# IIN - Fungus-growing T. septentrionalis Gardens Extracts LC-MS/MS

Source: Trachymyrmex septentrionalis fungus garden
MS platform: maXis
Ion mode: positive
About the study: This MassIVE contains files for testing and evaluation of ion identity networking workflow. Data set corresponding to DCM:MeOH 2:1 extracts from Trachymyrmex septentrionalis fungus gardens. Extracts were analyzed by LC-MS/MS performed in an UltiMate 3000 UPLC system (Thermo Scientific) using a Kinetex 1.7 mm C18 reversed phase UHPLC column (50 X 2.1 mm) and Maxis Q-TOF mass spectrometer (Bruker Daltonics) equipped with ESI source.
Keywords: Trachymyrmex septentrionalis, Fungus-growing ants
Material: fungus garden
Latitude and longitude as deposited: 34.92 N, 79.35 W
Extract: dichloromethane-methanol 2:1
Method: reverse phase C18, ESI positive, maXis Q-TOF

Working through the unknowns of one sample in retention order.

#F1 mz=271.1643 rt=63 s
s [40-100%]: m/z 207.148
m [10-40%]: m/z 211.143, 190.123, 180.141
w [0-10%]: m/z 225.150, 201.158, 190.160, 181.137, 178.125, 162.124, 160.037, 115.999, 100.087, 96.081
Losses from the precursor: C2H4O2 to 211.143, CH2O2 + H2O to 207.148. Fragments with one fitting formula: 96.081 C6H10N+. No formula scored well. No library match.

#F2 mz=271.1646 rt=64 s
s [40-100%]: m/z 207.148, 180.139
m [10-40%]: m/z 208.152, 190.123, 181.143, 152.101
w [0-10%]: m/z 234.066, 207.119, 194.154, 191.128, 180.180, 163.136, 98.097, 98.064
Losses from the precursor: CH2O2 + H2O to 207.148. Fragments with one fitting formula: 98.097 C6H12N+. Candidate ion formulas, none certain: C13H23N2O4+ (score 0.27, explains 59%). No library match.

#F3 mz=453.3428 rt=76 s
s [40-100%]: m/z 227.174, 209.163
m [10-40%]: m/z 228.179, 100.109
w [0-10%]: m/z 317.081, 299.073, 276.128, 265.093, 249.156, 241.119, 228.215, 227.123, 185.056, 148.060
Best ion formula, uncertain: C24H45N4O4+. The call may need more than this one scan.
Annotated peaks: 148.060 = C5H10NO4+; 185.056 = C7H9N2O4+; 209.163 = C12H21N2O+; 227.174 = C12H23N2O2+; 241.119 = C11H17N2O4+

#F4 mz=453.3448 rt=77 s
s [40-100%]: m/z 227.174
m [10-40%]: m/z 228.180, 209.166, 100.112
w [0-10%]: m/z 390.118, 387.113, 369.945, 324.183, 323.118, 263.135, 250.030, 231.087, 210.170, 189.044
Possibly a dimer of the ion at 227.174. Fragments with one fitting formula: 100.112 C6H14N+. Candidate ion formulas, none certain: C29H45N2O2+ (score 0.08, explains 51%). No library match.

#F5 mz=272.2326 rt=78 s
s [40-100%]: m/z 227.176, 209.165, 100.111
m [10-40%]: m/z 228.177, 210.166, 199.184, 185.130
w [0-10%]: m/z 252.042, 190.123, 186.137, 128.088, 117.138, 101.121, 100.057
Losses from the precursor: C2H7N to 227.176. Fragments with one fitting formula: 100.111 C6H14N+. Candidate ion formulas, none certain: C14H30N3O2+ (score 0.26, explains 53%). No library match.

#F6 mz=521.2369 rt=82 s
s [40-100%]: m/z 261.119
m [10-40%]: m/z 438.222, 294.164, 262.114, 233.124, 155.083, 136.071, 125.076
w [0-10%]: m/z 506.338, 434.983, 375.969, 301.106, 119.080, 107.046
Ion formula C28H33N4O6+; adduct and structure open. This scan alone may not settle the call.
Annotated peaks: 107.046 = C2H7N2O3+; 119.080 = C4H11N2O2+; 136.071 = C3H10N3O3+; 233.124 = C8H17N4O4+; 261.119 = C9H17N4O5+; 294.164 = C11H24N3O6+

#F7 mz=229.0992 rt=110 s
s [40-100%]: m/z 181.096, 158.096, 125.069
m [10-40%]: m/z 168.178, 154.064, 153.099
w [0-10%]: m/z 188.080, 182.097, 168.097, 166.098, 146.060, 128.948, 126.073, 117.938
Ion formula C10H17N2O2S+; adduct and structure open. This scan alone may not settle the call. Some main peaks are unassigned, so the spectrum may be mixed.

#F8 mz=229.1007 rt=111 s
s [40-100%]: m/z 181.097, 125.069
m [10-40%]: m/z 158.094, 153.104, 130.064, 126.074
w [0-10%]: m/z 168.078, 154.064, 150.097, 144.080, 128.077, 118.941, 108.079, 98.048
Ion formula C10H17N2O2S+; adduct and structure open. This scan alone may not settle the call. Some main peaks are unassigned, so the spectrum may be mixed.

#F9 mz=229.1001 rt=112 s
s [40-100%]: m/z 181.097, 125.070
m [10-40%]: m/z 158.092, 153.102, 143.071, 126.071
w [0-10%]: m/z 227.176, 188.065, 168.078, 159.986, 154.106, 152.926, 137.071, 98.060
Best ion formula, uncertain: C10H17N2O2S+. The call may need more than this one scan.
Candidates for C10H16N2O2S [M+H]+, with the chance of each: cyclo(methionylpropyl), CSCCC1NC(=O)C2CCCN2C1=O: 0.26; not listed: 0.74
Annotated peaks: 98.060 = C5H8NO+; 125.070 = C6H9N2O+; 137.071 = C7H9N2O+ loss of C3H8OS; 153.102 = C8H13N2O+ loss of C2H4OS; 181.097 = C9H13N2O2+ loss of CH4S

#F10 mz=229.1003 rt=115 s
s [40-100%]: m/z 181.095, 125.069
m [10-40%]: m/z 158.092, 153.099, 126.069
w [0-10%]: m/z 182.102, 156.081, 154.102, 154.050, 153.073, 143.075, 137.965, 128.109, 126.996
Best ion formula, uncertain: C10H17N2O2S+. The call may need more than this one scan. Some main peaks are unassigned, so the spectrum may be mixed.

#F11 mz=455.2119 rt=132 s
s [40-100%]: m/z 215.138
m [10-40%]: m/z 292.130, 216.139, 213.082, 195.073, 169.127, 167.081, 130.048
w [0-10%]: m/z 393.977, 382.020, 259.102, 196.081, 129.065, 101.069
C20H31N4O8+; most likely C20H30N4O8 as [M+H]+. No structure assigned. Likely class: Polypeptides. This scan alone may not settle the call.
Candidates for C20H30N4O8 [M+H]+, with the chance of each: CC(C)C(NC(=O)C1CCCN1C(=O)C(CCC(=O)O)NC(=O)C1CCC(=O)N1)C(=O)O (in silico): 0.20; not listed: 0.80
Annotated peaks: 129.065 = C5H9N2O2+; 167.081 = C8H11N2O2+; 195.073 = C4H11N4O5+; 196.081 = C6H14NO6+; 213.082 = C4H13N4O6+; 215.138 = C10H19N2O3+; 216.139 = C14H18NO+; 259.102 = C9H15N4O5+; 292.130 = C14H18N3O4+

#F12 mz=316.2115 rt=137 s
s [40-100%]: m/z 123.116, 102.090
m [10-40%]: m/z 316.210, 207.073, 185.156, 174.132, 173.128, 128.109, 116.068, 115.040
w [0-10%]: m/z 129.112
C16H30NO5+; most likely C16H29NO5 as [M+H]+. No structure assigned. This scan alone may not settle the call.
Candidates for C16H29NO5 [M+H]+, with the chance of each: COC(=O)CCC(=O)OCCN1C(C)(C)CC(O)CC1(C)C: 0.17; COC(=O)CCC(=O)OC1CC(C)(C)N(CCO)C(C)(C)C1 (in silico): 0.04; not listed: 0.79
Annotated peaks: 102.090 = C5H12NO+; 115.040 = C5H7O3+; 123.116 = C9H15+; 316.210 = C16H30NO5+ (precursor)

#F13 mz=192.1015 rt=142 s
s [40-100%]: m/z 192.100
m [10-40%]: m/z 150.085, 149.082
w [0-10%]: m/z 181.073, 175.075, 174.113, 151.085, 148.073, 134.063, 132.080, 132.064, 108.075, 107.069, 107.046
Best ion formula, uncertain: C11H14NO2+.

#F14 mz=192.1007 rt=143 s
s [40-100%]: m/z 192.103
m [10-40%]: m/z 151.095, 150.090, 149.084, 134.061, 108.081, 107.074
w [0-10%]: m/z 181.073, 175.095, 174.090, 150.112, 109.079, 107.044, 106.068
Ion formula C11H14NO2+; adduct and structure open. Likely class: Pyridines and derivatives. This scan alone may not settle the call.
Annotated peaks: 108.081 = C7H10N+ loss of C4H4O2; 134.061 = C8H8NO+ loss of C3H6O; 150.090 = C9H12NO+ loss of C2H2O; 174.090 = C11H12NO+ loss of H2O; 192.103 = C11H14NO2+ (precursor)

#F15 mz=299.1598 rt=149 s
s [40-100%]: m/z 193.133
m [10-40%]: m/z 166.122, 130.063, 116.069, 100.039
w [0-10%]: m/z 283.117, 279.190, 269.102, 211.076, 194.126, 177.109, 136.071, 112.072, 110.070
Candidate ion formulas, none certain: C14H23N2O5+ (score 0.27, explains 45%). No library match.

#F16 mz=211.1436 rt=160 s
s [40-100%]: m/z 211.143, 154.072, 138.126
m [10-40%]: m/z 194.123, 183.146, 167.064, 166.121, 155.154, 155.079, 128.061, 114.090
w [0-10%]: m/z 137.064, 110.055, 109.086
Ion formula C11H19N2O2+; adduct and structure open. Some main peaks are unassigned, so the spectrum may be mixed.

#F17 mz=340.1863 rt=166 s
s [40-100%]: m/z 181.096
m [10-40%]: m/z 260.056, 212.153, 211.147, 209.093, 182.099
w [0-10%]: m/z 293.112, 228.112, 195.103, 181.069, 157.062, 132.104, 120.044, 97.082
Best ion formula, uncertain: C16H26N3O5+.
Annotated peaks: 120.044 = C7H6NO+; 181.096 = C9H13N2O2+; 195.103 = C11H15O3+; 209.093 = C10H13N2O3+; 228.112 = C13H14N3O+

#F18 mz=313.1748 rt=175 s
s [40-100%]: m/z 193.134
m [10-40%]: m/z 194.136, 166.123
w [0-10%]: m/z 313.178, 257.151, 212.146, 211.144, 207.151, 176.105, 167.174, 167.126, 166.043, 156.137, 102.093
Candidate ion formulas, none certain: C15H25N2O5+ (score 0.81, explains 66%). Top candidate: [M+H]+ of C15H24N2O5. If C15H25N2O5+: fragments: 257.151 C12H21N2O4+, 211.144 C11H19N2O2+, 193.134 C11H17N2O+, 166.123 C10H16NO+. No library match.

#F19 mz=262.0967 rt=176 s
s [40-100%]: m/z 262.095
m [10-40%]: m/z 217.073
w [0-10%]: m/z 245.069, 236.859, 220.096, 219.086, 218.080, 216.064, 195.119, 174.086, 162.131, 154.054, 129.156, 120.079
Best ion formula, uncertain: C16H12N3O+. This scan alone may not settle the call.

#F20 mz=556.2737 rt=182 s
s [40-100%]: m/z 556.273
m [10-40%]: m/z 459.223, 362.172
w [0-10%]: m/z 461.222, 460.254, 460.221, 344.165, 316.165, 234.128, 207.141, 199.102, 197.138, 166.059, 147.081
No formula scored well. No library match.

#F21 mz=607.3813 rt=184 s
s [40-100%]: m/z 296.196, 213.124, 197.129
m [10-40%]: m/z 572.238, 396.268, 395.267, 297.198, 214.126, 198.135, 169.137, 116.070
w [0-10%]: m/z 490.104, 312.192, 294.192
[M+H]+ of C30H50N6O7; a weak lead is CC(C)C(NC(=O)C1CCCN1)C(=O)NC(C(=O)NC(C(=O)N1CCCC1C(=O)N1CCCC1C(=O)O)C(C)C)C(C)C or something close to it. Likely class: Polypeptides.
Candidates for C30H50N6O7 [M+H]+, with the chance of each: CC(C)C(NC(=O)C1CCCN1)C(=O)NC(C(=O)NC(C(=O)N1CCCC1C(=O)N1CCCC1C(=O)O)C(C)C)C(C)C: 0.60; CC(C)C(N)C(=O)N1CCCC1C(=O)NC(C(=O)NC(C(=O)N1CCCC1C(=O)N1CCCC1C(=O)O)C(C)C)C(C)C (in silico): 0.04; not listed: 0.36
Annotated peaks: 116.070 = C5H10NO2+; 197.129 = C10H17N2O2+; 213.124 = C10H17N2O3+; 296.196 = C15H26N3O3+; 312.192 = C15H26N3O4+

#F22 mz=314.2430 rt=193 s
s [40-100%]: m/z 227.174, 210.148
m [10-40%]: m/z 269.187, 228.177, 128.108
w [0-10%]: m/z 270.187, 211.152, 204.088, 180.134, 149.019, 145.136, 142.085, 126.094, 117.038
Losses from the precursor: C2H7N to 269.187. Fragments with one fitting formula: 128.108 C7H14NO+. Candidate ion formulas, none certain: C16H32N3O3+ (score 0.30, explains 50%). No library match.

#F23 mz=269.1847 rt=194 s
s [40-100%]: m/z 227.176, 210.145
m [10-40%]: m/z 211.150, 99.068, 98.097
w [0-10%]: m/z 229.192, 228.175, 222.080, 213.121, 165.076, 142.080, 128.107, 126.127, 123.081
Fragments with one fitting formula: 126.127 C8H16N+, 123.081 C8H11O+, 98.097 C6H12N+. No formula scored well. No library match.

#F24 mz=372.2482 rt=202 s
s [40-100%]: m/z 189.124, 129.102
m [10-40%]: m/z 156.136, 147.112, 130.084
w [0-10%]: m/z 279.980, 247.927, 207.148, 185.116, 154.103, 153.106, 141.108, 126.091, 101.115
C18H34N3O5+; most likely C18H33N3O5 as [M+H]+. No structure assigned.
Annotated peaks: 126.091 = C7H12NO+; 129.102 = C6H13N2O+; 147.112 = C6H15N2O2+; 185.116 = C10H17O3+; 189.124 = C8H17N2O3+; 207.148 = C12H19N2O+

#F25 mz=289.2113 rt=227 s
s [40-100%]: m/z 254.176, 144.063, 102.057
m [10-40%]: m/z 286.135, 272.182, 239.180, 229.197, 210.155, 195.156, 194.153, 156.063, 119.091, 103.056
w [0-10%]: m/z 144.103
Best ion formula, uncertain: C14H29N2O4+. Some main peaks are unassigned, so the spectrum may be mixed.

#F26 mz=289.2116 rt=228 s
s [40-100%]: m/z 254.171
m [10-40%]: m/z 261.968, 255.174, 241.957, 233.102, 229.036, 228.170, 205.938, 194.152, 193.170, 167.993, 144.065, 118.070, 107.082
Best ion formula, uncertain: C14H29N2O4+. Some main peaks are unassigned, so the spectrum may be mixed.

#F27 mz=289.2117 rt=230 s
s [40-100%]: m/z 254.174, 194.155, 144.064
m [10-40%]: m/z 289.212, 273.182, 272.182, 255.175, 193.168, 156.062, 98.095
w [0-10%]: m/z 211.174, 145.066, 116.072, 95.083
C14H29N2O4+; most likely C14H28N2O4 as [M+H]+. No structure assigned.

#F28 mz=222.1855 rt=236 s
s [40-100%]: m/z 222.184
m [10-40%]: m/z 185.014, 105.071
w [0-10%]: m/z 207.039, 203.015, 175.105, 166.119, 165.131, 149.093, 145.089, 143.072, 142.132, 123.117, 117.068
Best ion formula, uncertain: C14H24NO+.

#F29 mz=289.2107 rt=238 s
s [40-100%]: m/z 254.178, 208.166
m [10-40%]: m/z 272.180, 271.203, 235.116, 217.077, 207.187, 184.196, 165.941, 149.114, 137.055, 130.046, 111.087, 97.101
Best ion formula, uncertain: C14H29N2O4+. This scan alone may not settle the call. Some main peaks are unassigned, so the spectrum may be mixed.
